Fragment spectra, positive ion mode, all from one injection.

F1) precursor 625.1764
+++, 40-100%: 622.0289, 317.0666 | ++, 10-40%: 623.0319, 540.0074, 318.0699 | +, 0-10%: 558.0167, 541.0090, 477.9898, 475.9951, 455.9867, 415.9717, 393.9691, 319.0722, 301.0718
Composition C28H33O16+; not identified further. Some main peaks are unassigned, so the spectrum may be mixed. Retention time: 209 s.

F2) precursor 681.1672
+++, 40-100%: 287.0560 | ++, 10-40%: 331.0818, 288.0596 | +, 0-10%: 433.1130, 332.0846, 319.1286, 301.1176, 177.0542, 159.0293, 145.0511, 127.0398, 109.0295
[M+H]+ of C30H32O18; a weak lead is Luteolin 7-(6''-malonylneohesperidoside), CC1OC(OC2C(Oc3cc(O)c4c(=O)cc(-c5ccc(O)c(O)c5)oc4c3)OC(COC(=O)CC(=O)O)C(O)C2O)C(O)C(O)C1O or something close to it. Likely class: Flavonoids. Confidence 0.52. Retention time: 206 s.
Peak formulas, by exact mass: m/z 331.0818 C17H15O7+; m/z 287.0560 C15H11O6+; m/z 127.0398 C6H7O3+

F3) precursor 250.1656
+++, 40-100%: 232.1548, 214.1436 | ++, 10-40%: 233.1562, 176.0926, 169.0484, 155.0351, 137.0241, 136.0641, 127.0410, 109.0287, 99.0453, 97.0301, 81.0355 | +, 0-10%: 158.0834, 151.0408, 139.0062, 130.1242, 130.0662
Ion formula probably C11H24NO5+. Retention time: 33 s.

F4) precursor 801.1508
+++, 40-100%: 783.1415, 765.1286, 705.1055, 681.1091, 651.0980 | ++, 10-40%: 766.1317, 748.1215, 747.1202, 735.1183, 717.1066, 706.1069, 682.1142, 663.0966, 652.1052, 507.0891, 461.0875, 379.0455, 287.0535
Neutral losses: H2O to 783.1415, 3 H2O to 747.1202. Retention time: 207 s.

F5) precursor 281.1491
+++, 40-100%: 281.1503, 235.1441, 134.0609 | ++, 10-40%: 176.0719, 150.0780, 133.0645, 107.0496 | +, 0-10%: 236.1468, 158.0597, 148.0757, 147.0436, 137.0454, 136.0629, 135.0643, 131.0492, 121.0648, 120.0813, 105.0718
Neutral losses: CH2O2 to 235.1441. By mass alone: 120.0813 C8H10N+. Retention time: 39 s.

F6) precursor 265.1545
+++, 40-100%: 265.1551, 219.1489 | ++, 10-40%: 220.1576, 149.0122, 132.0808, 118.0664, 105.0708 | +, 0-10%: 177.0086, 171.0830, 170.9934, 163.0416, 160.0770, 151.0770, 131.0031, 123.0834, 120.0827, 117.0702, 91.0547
Neutral losses: CH2O2 to 219.1489. By mass alone: 151.0770 C9H11O2+, 118.0664 C8H8N+, 117.0702 C9H9+, 105.0708 C8H9+, 91.0547 C7H7+. Retention time: 130 s.

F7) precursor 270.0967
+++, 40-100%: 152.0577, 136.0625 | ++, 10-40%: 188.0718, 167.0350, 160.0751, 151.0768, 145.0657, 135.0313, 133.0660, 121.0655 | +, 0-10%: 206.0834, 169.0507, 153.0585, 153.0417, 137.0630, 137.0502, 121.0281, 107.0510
Ion formula probably C12H16NO6+. This scan alone may not settle the call. Some main peaks are unassigned, so the spectrum may be mixed. Retention time: 27 s.

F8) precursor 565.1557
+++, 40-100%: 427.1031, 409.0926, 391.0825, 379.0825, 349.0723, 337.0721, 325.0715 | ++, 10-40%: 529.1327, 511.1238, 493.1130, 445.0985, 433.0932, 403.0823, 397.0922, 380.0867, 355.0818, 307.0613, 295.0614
Composition C26H29O14+; not identified further. Retention time: 189 s.

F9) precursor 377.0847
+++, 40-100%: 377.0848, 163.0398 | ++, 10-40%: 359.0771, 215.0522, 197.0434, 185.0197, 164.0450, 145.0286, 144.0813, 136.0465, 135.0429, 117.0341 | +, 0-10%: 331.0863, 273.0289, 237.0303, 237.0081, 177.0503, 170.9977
Tentatively Chlorogenic Acid, O=C(C=Cc1ccc(O)c(O)c1)OC1CC(O)(C(=O)O)CC(O)C1O (C16H18O9, [M+Na]+). Confidence 0.54. Retention time: 147 s.
Peak formulas, by exact mass: m/z 377.0848 C16H18NaO9+ precursor; m/z 359.0771 C16H16NaO8+; m/z 197.0434 C7H10NaO5+; m/z 163.0398 C9H7O3+; m/z 145.0286 C9H5O2+; m/z 135.0429 C6H8NaO2+; m/z 117.0341 C8H5O+
Possible structures for C16H18O9 [M+Na]+ (probability): Chlorogenic Acid, O=C(C=Cc1ccc(O)c(O)c1)OC1CC(O)(C(=O)O)CC(O)C1O: 0.54; Cryptochlorogenic acid, O=C(C=Cc1ccc(O)c(O)c1)OC1C(O)CC(O)(C(=O)O)CC1O: 0.13; 1-Caffeoylquinic acid, O=C(C=Cc1ccc(O)c(O)c1)OC1(C(=O)O)CC(O)C(O)C(O)C1: 0.05; not listed: 0.28

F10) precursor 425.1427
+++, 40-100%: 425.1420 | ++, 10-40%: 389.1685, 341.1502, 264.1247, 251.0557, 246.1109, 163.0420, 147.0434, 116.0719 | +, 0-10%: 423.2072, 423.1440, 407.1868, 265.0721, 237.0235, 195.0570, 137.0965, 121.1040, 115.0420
Neutral losses: HCl to 389.1685. By mass alone: 116.0719 C5H10NO2+. Retention time: 165 s.

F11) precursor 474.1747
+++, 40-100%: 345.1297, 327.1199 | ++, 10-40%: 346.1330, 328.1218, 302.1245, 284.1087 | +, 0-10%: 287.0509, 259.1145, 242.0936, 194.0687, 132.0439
Likely Folinic acid, Nc1nc(=O)c2c([nH]1)NCC(CNc1ccc(C(=O)NC(CCC(=O)O)C(=O)O)cc1)N2C=O (C20H23N7O7, [M+H]+). Likely class: Carboxylic acids and derivatives. Confidence 0.74. Retention time: 75 s.
Peak formulas, by exact mass: m/z 345.1297 C12H19N5O7+•; m/z 327.1199 C14H19N2O7+; m/z 302.1245 C13H20NO7+; m/z 194.0687 C7H8N5O2+ (piece *C1CNc2[nH]c(N)nc(=O)c2N1C=O)
Possible structures for C20H23N7O7 [M+H]+ (probability): Folinic acid, Nc1nc(=O)c2c([nH]1)NCC(CNc1ccc(C(=O)NC(CCC(=O)O)C(=O)O)cc1)N2C=O: 0.74; CN1C(=O)c2nc(N)nc(=O)n2CC1CNc1ccc(C(=O)NC(CCC(=O)O)C(=O)O)cc1: 0.05; 10-Formyltetrahydrofolate, Nc1nc2c(c(=O)[nH]1)NC(CN(C=O)c1ccc(C(=O)NC(CCC(=O)O)C(=O)O)cc1)CN2: 0.03; not listed: 0.18

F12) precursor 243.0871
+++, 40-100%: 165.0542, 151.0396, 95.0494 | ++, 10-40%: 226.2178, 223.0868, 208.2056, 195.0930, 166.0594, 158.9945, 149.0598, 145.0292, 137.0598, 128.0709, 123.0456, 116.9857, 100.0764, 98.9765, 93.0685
By mass alone: 100.0764 C5H10NO+. Retention time: 184 s.

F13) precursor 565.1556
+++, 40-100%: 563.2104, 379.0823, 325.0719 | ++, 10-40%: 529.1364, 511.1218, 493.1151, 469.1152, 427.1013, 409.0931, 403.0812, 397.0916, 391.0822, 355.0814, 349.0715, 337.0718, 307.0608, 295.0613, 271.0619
Composition C26H29O14+; not identified further. Retention time: 192 s.

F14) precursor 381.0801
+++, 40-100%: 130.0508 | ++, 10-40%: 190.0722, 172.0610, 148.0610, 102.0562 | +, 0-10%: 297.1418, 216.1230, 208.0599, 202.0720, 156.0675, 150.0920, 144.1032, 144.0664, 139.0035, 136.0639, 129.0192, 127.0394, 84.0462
By mass alone: 144.0664 C6H10NO3+, 130.0508 C5H8NO3+, 129.0192 C5H5O4+, 102.0562 C4H8NO2+. Retention time: 19 s.

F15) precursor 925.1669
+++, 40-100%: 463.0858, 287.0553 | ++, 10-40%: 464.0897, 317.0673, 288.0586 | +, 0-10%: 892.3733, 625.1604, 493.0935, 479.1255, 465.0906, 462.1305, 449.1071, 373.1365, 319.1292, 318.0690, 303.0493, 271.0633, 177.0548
Composition C42H37O24+; not identified further. Retention time: 208 s.

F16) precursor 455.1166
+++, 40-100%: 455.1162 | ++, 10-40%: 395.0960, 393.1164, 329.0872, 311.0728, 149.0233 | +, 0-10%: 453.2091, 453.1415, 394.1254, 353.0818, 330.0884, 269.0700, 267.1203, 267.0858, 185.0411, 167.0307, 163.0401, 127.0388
Likely Licoagroside B, Cc1occc(=O)c1OC1OC(COC(=O)CC(C)(O)CC(=O)O)C(O)C(O)C1O or a close isomer (C18H24O12, [M+Na]+). This scan alone may not settle the call. Confidence 0.70. Retention time: 166 s.
Peak formulas, by exact mass: m/z 455.1162 C18H24NaO12+ precursor; m/z 395.0960 C16H20NaO10+; m/z 393.1164 C17H22NaO9+; m/z 329.0872 C12H18NaO9+; m/z 267.0858 C11H16NaO6+; m/z 163.0401 C9H7O3+; m/z 149.0233 C8H5O3+; m/z 127.0388 C6H7O3+
Possible structures for C18H24O12 [M+Na]+ (probability): Licoagroside B, Cc1occc(=O)c1OC1OC(COC(=O)CC(C)(O)CC(=O)O)C(O)C(O)C1O: 0.47; not listed: 0.53

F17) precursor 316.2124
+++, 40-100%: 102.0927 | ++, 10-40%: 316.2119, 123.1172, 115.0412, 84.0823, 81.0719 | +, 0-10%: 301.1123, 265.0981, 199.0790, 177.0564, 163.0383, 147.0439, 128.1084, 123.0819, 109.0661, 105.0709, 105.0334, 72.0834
Likely formula C16H29NO5 ([M+H]+, ion C16H30NO5+). Confidence 0.87. Retention time: 156 s.
Peak formulas, by exact mass: m/z 316.2119 C16H30NO5+ precursor; m/z 128.1084 C7H14NO+; m/z 123.1172 C9H15+; m/z 123.0819 C8H11O+; m/z 109.0661 C7H9O+; m/z 105.0709 C8H9+; m/z 105.0334 C7H5O+; m/z 102.0927 C5H12NO+; m/z 84.0823 C5H10N+
Possible structures for C16H29NO5 [M+H]+ (probability): COC(=O)CCC(=O)OCCN1C(C)(C)CC(O)CC1(C)C: 0.11; CC1(C)CC(OC(=O)CCCC(=O)O)CC(C)(C)N1CCO (in silico): 0.03; COC(=O)CCC(=O)OC1CC(C)(C)N(CCO)C(C)(C)C1 (in silico): 0.03; not listed: 0.83

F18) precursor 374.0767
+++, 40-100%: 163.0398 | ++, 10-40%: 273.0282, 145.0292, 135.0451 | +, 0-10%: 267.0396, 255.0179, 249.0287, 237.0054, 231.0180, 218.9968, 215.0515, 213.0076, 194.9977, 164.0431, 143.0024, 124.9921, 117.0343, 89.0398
Unknown. Retention time: 150 s.

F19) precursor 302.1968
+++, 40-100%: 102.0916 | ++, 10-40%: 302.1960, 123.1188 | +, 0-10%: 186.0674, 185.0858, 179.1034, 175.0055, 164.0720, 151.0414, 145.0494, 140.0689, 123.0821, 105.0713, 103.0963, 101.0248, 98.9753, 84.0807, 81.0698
Ion formula probably C15H28NO5+. This scan alone may not settle the call. Confidence 0.74. Retention time: 54 s.
Peak formulas, by exact mass: m/z 302.1960 C15H28NO5+ precursor; m/z 164.0720 C9H10NO2+; m/z 123.0821 C8H11O+; m/z 102.0916 C5H12NO+; m/z 101.0248 C4H5O3+; m/z 84.0807 C5H10N+; m/z 81.0698 C6H9+

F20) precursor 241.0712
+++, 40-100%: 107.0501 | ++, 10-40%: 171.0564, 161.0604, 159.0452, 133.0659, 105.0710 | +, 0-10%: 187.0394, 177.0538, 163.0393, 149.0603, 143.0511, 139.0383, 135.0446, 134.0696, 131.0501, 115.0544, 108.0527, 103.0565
Tentatively Eucomic acid, O=C(O)CC(O)(Cc1ccc(O)cc1)C(=O)O (C11H12O6, [M+H]+). Likely class: Phenylpropanoic acids. Confidence 0.61. Retention time: 137 s.
Peak formulas, by exact mass: m/z 187.0394 C11H7O3+; m/z 161.0604 C10H9O2+; m/z 159.0452 C10H7O2+; m/z 149.0603 C9H9O2+; m/z 135.0446 C8H7O2+; m/z 133.0659 C9H9O+; m/z 131.0501 C9H7O+; m/z 115.0544 C9H7+; m/z 107.0501 C7H7O+; m/z 105.0710 C8H9+
Possible structures for C11H12O6 [M+H]+ (probability): Eucomic acid, O=C(O)CC(O)(Cc1ccc(O)cc1)C(=O)O: 0.61; 2-hydroxy-2-[2-(4-hydroxyphenyl)ethyl]propanedioic acid, O=C(O)C(O)(CCc1ccc(O)cc1)C(=O)O: 0.04; O=C(O)C(Cc1ccc(O)c(CO)c1)C(=O)O: 0.03; not listed: 0.32

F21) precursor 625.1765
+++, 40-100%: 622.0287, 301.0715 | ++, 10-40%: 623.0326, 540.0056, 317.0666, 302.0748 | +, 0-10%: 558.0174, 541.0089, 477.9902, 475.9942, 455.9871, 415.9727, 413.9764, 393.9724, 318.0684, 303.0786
Ion formula probably C28H33O16+. Retention time: 210 s.

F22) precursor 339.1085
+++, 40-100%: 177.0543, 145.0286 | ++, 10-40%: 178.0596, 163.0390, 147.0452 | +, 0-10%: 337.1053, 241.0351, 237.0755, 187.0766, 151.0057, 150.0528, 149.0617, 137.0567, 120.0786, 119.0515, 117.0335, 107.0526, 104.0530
Composition C16H19O8+; not identified further. This scan alone may not settle the call. Retention time: 158 s.

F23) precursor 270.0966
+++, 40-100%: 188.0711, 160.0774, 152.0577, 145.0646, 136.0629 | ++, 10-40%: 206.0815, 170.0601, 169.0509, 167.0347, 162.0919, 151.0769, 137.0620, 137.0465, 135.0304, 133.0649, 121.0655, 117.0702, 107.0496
Likely formula C12H15NO6 ([M+H]+, ion C12H16NO6+). This scan alone may not settle the call. Confidence 0.73. Retention time: 29 s.
Peak formulas, by exact mass: m/z 206.0815 C11H12NO3+; m/z 188.0711 C11H10NO2+; m/z 169.0509 C8H9O4+; m/z 167.0347 C8H7O4+; m/z 162.0919 C10H12NO+; m/z 160.0774 C10H10NO+; m/z 151.0769 C9H11O2+; m/z 135.0304 C4H7O5+; m/z 133.0649 C9H9O+; m/z 121.0655 C8H9O+; m/z 117.0702 C9H9+; m/z 107.0496 C7H7O+
Possible structures for C12H15NO6 [M+H]+ (probability): NC(CC(O)(Cc1ccc(O)cc1)C(=O)O)C(=O)O: 0.12; not listed: 0.88

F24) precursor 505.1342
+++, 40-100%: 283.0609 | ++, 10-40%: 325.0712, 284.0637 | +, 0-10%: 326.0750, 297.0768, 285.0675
Likely formula C24H24O12 ([M+H]+, ion C24H25O12+). Confidence 0.87. Retention time: 197 s.
Peak formulas, by exact mass: m/z 325.0712 C18H13O6+; m/z 297.0768 C17H13O5+; m/z 283.0609 C16H11O5+
Possible structures for C24H24O12 [M+H]+ (probability): O=C(O)CCc1cc(Oc2ccc3ccc(=O)oc3c2)c(OC2OC(CO)C(O)C(O)C2O)cc1O: 0.14; not listed: 0.86

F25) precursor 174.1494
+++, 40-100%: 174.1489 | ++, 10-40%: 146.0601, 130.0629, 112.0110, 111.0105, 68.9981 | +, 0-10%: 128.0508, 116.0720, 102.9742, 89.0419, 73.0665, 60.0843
Ion formula probably C9H20NO2+. Retention time: 28 s.

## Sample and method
Organism: Ceratotherium simum simum
Acquired on: maXis
Study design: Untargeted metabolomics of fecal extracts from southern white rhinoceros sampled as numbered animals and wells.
Material: feces
Extract: methanol
Method: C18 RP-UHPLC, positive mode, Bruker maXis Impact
Title: SD Zoo - TheWilds - Maxis
Accession: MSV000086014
